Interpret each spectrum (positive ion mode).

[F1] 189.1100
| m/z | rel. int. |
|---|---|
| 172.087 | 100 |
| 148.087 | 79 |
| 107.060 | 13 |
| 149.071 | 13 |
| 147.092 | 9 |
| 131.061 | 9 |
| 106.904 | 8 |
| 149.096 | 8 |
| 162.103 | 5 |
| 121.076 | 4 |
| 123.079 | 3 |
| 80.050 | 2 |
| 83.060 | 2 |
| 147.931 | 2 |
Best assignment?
Unknown. Retention time: 7.7 min.

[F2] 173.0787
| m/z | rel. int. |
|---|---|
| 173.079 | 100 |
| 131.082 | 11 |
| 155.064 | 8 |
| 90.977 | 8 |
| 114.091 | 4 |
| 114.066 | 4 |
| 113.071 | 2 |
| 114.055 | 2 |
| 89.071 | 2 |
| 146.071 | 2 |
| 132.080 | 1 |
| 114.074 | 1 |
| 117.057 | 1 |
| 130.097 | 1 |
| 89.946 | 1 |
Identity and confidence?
Best ion formula, uncertain: C6H14NaO4+. This spectrum alone may not be enough to confirm it. Retention time: 7.7 min.

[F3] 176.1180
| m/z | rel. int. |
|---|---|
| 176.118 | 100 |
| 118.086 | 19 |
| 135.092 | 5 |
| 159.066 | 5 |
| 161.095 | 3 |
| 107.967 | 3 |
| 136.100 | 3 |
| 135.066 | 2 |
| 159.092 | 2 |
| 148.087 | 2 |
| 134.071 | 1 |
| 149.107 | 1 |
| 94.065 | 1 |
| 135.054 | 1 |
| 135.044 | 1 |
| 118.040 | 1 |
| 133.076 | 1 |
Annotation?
Composition C10H14N3+; not identified further. Retention time: 7.7 min.

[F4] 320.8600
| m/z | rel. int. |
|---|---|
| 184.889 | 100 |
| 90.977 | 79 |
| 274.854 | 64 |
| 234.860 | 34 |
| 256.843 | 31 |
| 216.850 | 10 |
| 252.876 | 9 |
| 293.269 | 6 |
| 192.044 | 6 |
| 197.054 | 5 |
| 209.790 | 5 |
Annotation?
Losses from the precursor: CH2O2 to 274.854, CH2O2 + H2O to 256.843, C3H2O3 to 234.860. Retention time: 7.7 min.

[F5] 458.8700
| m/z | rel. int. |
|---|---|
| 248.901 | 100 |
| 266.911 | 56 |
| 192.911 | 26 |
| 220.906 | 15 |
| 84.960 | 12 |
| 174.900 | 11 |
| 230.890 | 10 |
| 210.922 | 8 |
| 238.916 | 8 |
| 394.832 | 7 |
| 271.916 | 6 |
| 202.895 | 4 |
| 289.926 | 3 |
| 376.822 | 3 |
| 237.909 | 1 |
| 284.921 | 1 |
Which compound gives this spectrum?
Reads as inorganic or metal-containing ion. Retention time: 7.8 min.

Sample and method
Mass spectrometer: Q Exactive
Run type: blank
Study: PCL1606-amyloliquefaciens defin
